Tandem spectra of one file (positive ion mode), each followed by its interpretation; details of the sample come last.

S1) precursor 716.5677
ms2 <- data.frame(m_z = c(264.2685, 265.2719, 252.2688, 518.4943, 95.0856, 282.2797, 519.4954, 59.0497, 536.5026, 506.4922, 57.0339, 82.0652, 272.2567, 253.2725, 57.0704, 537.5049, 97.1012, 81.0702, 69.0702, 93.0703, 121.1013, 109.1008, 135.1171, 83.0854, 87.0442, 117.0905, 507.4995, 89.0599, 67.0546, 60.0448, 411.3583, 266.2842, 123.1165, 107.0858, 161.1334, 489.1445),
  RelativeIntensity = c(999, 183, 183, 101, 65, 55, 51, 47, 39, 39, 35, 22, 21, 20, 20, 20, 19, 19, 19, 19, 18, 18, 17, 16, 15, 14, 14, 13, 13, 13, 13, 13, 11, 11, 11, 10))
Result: Probably HexCer 34:1;O3, C40H77NO9, as [M+H]+. Estimated probability 0.73. It comes off at 373 s.
Peaks: 519.4954 C38H63+; 518.4943 C34H64NO2+; 282.2797 C18H36NO+; 264.2685 C18H34N+; 252.2688 C17H34N+; 95.0856 C7H11+; 59.0497 C3H7O+

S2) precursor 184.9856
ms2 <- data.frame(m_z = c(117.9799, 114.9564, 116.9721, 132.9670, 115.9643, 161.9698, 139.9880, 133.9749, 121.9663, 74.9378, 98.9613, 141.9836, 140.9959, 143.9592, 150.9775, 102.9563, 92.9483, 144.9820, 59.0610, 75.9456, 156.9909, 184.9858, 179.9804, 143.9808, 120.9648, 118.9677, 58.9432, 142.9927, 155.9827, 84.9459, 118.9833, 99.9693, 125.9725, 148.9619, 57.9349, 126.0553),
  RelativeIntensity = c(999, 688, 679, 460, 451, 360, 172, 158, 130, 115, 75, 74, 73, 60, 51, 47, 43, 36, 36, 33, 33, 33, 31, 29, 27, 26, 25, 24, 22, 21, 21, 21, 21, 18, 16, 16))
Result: Likely inorganic or metal-containing ion. Estimated probability 0.80. It comes off at 392 s.

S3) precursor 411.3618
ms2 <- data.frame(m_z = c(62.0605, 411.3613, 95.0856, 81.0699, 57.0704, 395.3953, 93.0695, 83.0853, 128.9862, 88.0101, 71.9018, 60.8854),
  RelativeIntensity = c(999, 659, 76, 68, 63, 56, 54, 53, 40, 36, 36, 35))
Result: Ion formula C29H47O+; adduct and structure open. This scan alone may not settle the call. Much of the strong signal is not assigned to this ion. It comes off at 376 s.

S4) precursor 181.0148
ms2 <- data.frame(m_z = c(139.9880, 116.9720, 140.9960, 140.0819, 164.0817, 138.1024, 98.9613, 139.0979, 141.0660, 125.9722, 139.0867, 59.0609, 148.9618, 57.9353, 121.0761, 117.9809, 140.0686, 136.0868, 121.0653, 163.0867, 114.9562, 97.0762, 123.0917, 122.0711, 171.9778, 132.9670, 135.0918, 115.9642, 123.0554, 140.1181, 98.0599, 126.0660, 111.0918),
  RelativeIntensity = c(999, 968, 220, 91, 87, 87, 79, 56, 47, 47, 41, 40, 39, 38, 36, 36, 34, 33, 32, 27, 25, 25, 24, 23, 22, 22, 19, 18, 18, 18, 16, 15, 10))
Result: Likely nickel adduct ion: NiC6H9N3+. Estimated probability 0.54. It comes off at 391 s.

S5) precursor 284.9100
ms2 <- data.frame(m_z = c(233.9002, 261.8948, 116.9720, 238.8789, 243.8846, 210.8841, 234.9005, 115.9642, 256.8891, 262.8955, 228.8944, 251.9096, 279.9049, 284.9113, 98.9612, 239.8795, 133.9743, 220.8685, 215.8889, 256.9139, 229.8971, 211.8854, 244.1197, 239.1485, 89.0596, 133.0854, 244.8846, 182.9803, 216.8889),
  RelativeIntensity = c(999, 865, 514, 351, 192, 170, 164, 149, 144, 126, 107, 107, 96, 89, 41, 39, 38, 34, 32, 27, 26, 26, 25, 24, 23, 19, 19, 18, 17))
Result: Likely inorganic or metal-containing ion. Estimated probability 0.80. It comes off at 381 s.

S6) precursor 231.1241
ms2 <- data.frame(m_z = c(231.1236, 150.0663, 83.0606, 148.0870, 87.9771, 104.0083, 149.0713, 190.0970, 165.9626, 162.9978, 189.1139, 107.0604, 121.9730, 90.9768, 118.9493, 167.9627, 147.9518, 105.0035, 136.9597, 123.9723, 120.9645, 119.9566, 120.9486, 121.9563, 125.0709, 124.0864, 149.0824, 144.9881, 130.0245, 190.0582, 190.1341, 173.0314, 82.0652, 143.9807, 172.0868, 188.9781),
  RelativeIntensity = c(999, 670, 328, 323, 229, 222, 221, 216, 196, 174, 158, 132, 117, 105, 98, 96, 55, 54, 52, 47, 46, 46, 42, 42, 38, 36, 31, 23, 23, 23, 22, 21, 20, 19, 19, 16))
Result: Ion formula C12H15N4O+; adduct and structure open. This scan alone may not settle the call. Estimated probability 0.95. It comes off at 392 s.
Peaks: 231.1236 precursor; 190.0970 C10H12N3O+ (C2H3N lost); 189.1139 C10H13N4+ (C2H2O lost); 150.0663 C7H8N3O+ (C5H7N lost); 149.0824 C7H9N4+ (C5H6O lost); 149.0713 C8H9N2O+ (C4H6N2 lost); 148.0870 C8H10N3+ (C4H5NO lost); 125.0709 C6H9N2O+; 124.0864 C6H10N3+; 107.0604 C6H7N2+; 83.0606 C4H7N2+

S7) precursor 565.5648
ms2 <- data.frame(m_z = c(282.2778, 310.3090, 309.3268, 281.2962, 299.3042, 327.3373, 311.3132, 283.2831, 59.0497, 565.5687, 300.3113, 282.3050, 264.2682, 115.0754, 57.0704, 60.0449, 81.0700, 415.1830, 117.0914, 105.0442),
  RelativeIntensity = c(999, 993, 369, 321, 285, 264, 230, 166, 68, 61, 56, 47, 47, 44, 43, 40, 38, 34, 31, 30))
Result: Likely N-[2-(hexadecanoylamino)ethyl]octadecanamide, CCCCCCCCCCCCCCCCCC(=O)NCCNC(=O)CCCCCCCCCCCCCCC or a close isomer (C36H72N2O2, [M+H]+). Class: Fatty Acyls. Estimated probability 0.73. It comes off at 367 s.
Chance of each structure for C36H72N2O2 [M+H]+: N-[2-(hexadecanoylamino)ethyl]octadecanamide, CCCCCCCCCCCCCCCCCC(=O)NCCNC(=O)CCCCCCCCCCCCCCC (0.73); something else (0.27)
Peaks: 565.5687 precursor; 327.3373 C20H43N2O+; 310.3090 C20H40NO+; 309.3268 C20H41N2+; 299.3042 C18H39N2O+; 282.2778 C18H36NO+; 281.2962 C18H37N2+; 264.2682 C18H34N+; 115.0754 C6H11O2+; 60.0449 C2H6NO+; 59.0497 C3H7O+; 57.0704 C4H9+

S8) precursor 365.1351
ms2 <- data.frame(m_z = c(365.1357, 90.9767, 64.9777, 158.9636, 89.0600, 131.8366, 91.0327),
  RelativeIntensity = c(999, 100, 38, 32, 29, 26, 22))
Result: Ion formula C20H22NaO5+; adduct and structure open. Another ion of the same compound would help confirm this. It comes off at 397 s.

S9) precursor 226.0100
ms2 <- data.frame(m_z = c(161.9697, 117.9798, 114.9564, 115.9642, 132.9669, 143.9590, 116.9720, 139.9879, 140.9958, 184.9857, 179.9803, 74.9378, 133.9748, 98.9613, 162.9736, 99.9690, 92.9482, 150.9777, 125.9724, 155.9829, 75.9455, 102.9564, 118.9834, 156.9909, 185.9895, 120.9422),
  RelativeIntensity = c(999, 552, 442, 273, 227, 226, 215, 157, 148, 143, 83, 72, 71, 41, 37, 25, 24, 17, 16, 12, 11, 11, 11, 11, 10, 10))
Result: Likely inorganic or metal-containing ion. Estimated probability 0.80. It comes off at 367 s.

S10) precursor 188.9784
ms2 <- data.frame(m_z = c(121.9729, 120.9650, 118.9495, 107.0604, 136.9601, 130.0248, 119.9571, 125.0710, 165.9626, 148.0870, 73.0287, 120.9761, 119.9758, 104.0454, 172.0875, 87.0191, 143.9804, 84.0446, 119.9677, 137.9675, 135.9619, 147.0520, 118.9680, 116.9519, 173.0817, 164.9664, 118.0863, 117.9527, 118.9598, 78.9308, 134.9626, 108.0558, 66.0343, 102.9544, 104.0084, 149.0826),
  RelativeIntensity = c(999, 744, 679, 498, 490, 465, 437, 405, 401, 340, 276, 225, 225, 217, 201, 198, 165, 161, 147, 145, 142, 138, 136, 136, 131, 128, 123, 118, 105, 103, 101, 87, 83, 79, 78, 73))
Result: Likely inorganic or metal-containing ion. This scan alone may not settle the call. Estimated probability 0.78. It comes off at 377 s.

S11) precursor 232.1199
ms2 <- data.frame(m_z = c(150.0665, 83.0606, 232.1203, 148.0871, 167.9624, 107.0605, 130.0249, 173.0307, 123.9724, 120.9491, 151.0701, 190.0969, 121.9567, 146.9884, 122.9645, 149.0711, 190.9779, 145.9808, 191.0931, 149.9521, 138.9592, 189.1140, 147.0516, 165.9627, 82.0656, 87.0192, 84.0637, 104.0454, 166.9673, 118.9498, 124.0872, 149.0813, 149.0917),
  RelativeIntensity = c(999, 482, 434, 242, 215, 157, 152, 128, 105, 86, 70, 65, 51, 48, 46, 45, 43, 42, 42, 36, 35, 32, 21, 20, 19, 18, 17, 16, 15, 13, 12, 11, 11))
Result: Ion C11H14N5O+, likely [M+H]+ of C11H13N5O; structure open. Estimated probability 0.84. It comes off at 372 s.
Peaks: 232.1203 precursor; 191.0931 C9H11N4O+ (C2H3N lost); 190.0969 C10H12N3O+ (CH2N2 lost); 150.0665 C7H8N3O+ (C4H6N2 lost); 149.0711 C8H9N2O+ (C3H5N3 lost); 148.0871 C8H10N3+ (C3H4N2O lost); 107.0605 C6H7N2+; 83.0606 C4H7N2+

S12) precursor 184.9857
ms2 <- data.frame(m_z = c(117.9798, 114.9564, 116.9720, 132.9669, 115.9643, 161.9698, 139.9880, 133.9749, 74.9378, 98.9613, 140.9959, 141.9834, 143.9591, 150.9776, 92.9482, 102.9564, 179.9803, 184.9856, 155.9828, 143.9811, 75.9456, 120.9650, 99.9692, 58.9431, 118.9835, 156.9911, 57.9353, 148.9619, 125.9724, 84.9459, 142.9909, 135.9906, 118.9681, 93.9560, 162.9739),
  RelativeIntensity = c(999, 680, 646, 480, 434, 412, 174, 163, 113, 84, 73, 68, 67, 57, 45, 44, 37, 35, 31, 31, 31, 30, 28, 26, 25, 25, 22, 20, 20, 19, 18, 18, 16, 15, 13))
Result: Likely inorganic or metal-containing ion. Estimated probability 0.80. It comes off at 370 s.

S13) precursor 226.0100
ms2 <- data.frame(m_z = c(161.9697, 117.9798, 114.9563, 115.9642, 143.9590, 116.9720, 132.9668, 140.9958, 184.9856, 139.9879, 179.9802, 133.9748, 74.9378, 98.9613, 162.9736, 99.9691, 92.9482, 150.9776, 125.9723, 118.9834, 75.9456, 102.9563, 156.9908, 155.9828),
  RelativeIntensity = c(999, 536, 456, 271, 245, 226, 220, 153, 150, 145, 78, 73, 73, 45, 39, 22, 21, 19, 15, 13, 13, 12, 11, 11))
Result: Likely inorganic or metal-containing ion. Estimated probability 0.80. It comes off at 378 s.

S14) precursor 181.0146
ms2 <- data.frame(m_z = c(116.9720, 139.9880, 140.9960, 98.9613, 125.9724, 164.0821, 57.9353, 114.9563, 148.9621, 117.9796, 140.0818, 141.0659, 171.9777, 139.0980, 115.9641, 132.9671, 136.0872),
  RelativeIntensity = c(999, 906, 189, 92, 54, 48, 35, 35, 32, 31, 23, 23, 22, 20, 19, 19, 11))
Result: Likely inorganic or metal-containing ion. Estimated probability 0.80. It comes off at 370 s.

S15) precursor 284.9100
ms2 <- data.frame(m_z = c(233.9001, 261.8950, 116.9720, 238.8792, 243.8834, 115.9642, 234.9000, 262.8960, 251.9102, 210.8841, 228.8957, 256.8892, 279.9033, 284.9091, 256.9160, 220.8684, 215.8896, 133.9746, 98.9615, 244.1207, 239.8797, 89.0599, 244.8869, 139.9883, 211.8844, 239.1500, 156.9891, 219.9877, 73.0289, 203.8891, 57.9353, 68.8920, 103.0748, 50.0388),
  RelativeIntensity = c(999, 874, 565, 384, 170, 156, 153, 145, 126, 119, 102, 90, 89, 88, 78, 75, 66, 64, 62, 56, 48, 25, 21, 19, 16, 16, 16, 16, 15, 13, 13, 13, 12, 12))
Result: Likely inorganic or metal-containing ion. Estimated probability 0.80. It comes off at 370 s.

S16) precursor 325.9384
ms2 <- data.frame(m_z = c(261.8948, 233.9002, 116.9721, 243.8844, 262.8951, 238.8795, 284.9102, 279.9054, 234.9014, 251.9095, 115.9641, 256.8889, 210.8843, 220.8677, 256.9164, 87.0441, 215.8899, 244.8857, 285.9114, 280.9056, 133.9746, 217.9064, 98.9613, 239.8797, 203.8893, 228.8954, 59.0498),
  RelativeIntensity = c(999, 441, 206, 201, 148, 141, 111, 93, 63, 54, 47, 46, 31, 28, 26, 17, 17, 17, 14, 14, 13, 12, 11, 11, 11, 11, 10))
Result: Likely inorganic or metal-containing ion. Estimated probability 0.80. It comes off at 370 s.

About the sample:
Source: Homo sapiens
Instrument: Q Exactive
Study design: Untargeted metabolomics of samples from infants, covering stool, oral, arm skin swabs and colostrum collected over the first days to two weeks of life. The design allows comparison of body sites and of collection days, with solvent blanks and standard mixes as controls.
Run details: material: feces; extract: ethanol-water (9:1); method: C18 reverse phase, positive ESI, Q Exactive; time: day 3
